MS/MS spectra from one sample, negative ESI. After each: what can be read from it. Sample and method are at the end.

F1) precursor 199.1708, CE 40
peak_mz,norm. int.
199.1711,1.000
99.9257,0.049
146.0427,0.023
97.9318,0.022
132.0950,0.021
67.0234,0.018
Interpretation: Best ion formula, uncertain: C12H23O2-. Retention 15.6 min.

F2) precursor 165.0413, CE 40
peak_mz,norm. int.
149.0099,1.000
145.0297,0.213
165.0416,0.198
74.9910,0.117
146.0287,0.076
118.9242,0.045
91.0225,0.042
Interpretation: Tentative formulas, best first: C6H13OS2- (62% of fragment height). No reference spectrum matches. Retention 15.5 min.

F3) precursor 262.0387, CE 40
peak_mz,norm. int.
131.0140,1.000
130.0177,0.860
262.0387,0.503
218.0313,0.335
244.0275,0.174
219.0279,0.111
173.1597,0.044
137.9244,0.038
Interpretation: Likely metal adduct ion. Estimated probability 0.60. Retention 15.4 min.

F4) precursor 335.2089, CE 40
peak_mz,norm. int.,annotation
335.2084,1.000,precursor
303.1822,0.633,C15H27O6-
108.9965,0.173,
287.1510,0.092,C14H23O6-
134.9947,0.083,C3H3O6-
165.0048,0.071,C4H5O7-
90.9859,0.070,
321.1927,0.064,C15H29O7-
60.9752,0.048,
136.9737,0.043,C2HO7-
Interpretation: Best ion formula, uncertain: C16H31O7-. Another ion of the same compound would help confirm this. Estimated probability 0.58. Retention 15.3 min.

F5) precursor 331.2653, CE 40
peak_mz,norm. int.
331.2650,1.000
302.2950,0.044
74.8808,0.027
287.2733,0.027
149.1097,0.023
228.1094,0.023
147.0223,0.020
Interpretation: The ion is C22H35O2-. A better scan would help confirm this. Retention 15.3 min.

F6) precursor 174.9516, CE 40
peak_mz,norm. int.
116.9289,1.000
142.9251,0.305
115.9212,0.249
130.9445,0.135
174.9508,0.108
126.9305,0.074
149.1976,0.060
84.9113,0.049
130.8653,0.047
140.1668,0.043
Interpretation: Likely inorganic or metal-containing ion. Estimated probability 0.80. The spectrum may be mixed. Retention 15.5 min.

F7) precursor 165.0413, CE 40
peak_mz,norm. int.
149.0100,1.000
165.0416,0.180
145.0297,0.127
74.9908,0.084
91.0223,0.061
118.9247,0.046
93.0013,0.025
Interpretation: Tentative formulas, best first: C6H13OS2- (68% of fragment height). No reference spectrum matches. Retention 15.3 min.

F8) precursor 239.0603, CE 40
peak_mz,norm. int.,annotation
223.0287,1.000,C7H11O6S-
59.0140,0.683,C2H3O2-
74.9908,0.146,C2H3OS-
59.0083,0.117,
221.9139,0.111,
93.0014,0.102,C2H5O2S-
Interpretation: Best ion formula, uncertain: C8H15O6S-. Estimated probability 0.66. The spectrum may be mixed. Retention 15.4 min.

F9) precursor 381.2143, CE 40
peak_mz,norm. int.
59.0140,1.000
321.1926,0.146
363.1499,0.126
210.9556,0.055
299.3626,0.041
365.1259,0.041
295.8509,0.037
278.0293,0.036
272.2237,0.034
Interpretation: Losses from the precursor: C2H4O2 to 321.1926. Tentative formulas, best first: C17H33O9- (47% of fragment height). If C17H33O9-: fragment formulas: 321.1926 C15H29O7-, 59.0140 C2H3O2-. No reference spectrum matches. Retention 15.4 min.

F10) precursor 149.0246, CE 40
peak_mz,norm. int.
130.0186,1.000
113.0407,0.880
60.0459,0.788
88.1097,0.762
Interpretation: Best ion formula, uncertain: C8H5O3-. Retention 15.3 min.

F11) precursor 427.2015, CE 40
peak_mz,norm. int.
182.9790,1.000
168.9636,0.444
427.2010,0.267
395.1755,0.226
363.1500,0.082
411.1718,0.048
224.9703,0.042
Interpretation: Losses from the precursor: CH4O to 395.1755. Tentative formulas, best first: C18H35O9S- (93% of fragment height). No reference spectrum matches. Retention 15.6 min.

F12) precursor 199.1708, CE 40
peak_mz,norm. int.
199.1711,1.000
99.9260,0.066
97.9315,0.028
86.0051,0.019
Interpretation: The ion is C12H23O2-. Retention 15.4 min.

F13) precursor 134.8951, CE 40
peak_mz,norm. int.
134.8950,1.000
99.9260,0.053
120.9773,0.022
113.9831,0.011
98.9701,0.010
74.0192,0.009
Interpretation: Likely inorganic or metal-containing ion. Estimated probability 0.65. Retention 15.5 min.

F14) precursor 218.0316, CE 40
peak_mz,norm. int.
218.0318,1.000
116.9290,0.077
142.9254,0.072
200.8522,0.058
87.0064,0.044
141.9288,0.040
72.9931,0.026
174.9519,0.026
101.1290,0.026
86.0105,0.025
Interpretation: Likely inorganic or metal-containing ion. A better scan would help confirm this. Estimated probability 0.78. Retention 15.4 min.

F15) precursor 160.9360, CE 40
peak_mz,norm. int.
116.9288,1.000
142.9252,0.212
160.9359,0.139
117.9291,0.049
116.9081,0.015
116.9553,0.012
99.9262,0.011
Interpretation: Likely inorganic or metal-containing ion. Estimated probability 0.80. Retention 15.5 min.

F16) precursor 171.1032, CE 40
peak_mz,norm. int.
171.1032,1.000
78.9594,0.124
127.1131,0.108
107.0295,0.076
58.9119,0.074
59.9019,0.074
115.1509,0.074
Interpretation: Best ion formula, uncertain: C9H15O3-. Retention 15.3 min.

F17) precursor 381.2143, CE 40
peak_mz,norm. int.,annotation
59.0140,1.000,C2H3O2-
321.1927,0.162,C15H29O7-
363.1504,0.105,
116.9293,0.083,
99.9262,0.044,
73.0666,0.030,
321.6687,0.029,
274.2792,0.028,
Interpretation: Best ion formula, uncertain: C17H33O9-. A better scan would help confirm this. Estimated probability 0.76. Retention 15.3 min.

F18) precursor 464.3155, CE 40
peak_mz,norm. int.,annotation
464.3146,1.000,precursor
78.9592,0.975,O3P-
302.2838,0.279,
140.0121,0.217,C2H7NO4P-
196.0406,0.147,
92.0225,0.107,
362.1885,0.106,
256.8500,0.103,
51.0479,0.101,
135.0786,0.100,
Interpretation: Ion C23H47NO6P-, likely [M-H]- of C23H48NO6P; structure open. Class: Glycerophospholipids. Estimated probability 0.91. Retention 15.5 min.

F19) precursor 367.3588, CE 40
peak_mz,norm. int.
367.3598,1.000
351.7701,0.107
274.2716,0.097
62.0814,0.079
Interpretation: Best ion formula, uncertain: C24H47O2-. Retention 15.5 min.

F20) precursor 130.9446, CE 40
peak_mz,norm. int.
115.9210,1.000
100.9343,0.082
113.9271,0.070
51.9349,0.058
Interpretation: Likely inorganic or metal-containing ion. Estimated probability 0.80. Retention 15.3 min.

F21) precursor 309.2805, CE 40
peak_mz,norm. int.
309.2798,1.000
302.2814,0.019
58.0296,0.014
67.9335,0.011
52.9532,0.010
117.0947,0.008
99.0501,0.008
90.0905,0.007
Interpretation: Ion C20H37O2-, likely [M-H]- of C20H38O2; structure open. Retention 15.6 min.

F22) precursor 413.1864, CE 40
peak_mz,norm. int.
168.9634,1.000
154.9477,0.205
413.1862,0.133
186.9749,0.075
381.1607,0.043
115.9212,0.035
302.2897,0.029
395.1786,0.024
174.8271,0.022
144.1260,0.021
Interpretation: Tentative formulas, best first: C17H33O9S- (40% of fragment height). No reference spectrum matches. Retention 15.3 min.

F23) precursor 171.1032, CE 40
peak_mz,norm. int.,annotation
171.1032,1.000,precursor
127.1133,0.137,C8H15O-
90.8836,0.080,
Interpretation: The ion is C9H15O3-. A better scan would help confirm this. Estimated probability 0.93. Retention 15.5 min.

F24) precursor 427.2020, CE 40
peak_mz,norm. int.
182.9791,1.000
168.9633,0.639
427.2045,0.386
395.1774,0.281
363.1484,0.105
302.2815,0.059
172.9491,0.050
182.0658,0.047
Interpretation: Tentative formulas, best first: C18H35O9S- (64% of fragment height). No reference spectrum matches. Retention 15.4 min.

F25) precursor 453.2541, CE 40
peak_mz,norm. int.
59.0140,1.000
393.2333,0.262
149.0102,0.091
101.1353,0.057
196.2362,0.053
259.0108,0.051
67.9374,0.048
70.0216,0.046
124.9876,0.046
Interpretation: Losses from the precursor: C2H4O2 to 393.2333. Tentative formulas, best first: C21H41O8S- (48% of fragment height). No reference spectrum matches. Retention 15.6 min.

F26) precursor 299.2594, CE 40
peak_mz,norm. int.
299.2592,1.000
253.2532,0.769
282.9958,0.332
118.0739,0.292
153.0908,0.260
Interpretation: The ion is C18H35O3-. Retention 15.5 min.

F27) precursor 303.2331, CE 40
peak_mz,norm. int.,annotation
303.2333,1.000,precursor
259.2431,0.120,C19H31-
59.0138,0.054,C2H3O2-
190.2082,0.050,
61.0595,0.048,
121.8683,0.043,
Interpretation: Ion C20H31O2-, likely [M-H]- of C20H32O2; structure open. Class: Fatty Acyls. Estimated probability 0.82. Retention 15.6 min.

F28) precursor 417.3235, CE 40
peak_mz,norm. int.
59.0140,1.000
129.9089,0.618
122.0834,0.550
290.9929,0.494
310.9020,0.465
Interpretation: Best ion formula, uncertain: C23H45O6-. Much of the strong signal is not assigned to this ion. Retention 15.4 min.

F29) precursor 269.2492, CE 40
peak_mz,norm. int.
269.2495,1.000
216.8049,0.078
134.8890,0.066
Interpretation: Best ion formula, uncertain: C17H33O2-. A better scan would help confirm this. Retention 15.4 min.

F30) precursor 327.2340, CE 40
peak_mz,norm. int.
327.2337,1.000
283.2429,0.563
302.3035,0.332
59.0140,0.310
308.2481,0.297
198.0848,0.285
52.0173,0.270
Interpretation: Best ion formula, uncertain: C22H31O2-. Retention 15.5 min.

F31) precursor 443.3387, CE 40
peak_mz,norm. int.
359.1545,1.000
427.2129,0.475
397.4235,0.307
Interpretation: Best ion formula, uncertain: C25H47O6-. Much of the strong signal is not assigned to this ion. Retention 15.5 min.

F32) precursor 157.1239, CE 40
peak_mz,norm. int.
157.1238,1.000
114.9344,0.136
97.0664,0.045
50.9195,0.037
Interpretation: The ion is C9H17O2-. Retention 15.5 min.

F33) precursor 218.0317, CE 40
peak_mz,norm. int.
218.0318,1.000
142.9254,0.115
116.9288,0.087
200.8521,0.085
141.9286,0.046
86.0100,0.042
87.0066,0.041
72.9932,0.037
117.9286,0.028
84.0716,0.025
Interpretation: Likely inorganic or metal-containing ion. Estimated probability 0.80. Retention 15.6 min.

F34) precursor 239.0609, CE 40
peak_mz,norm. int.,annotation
223.0289,1.000,C7H11O6S-
59.0141,0.526,C2H3O2-
74.9910,0.125,C2H3OS-
Interpretation: Best ion formula, uncertain: C8H15O6S-. Estimated probability 0.66. The spectrum may be mixed. Retention 15.5 min.

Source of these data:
Instrument: Thermo Q Exactive HF hybrid Orbitrap
Study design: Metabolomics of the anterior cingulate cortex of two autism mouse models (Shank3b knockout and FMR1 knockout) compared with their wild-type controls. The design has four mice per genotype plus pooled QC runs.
Run type: pooled QC
Run details: chromatography: Reversed phase; Thermo Hypersil GOLD aQ (100 x 2.1mm,1.9um); material: Brain cortex
Title: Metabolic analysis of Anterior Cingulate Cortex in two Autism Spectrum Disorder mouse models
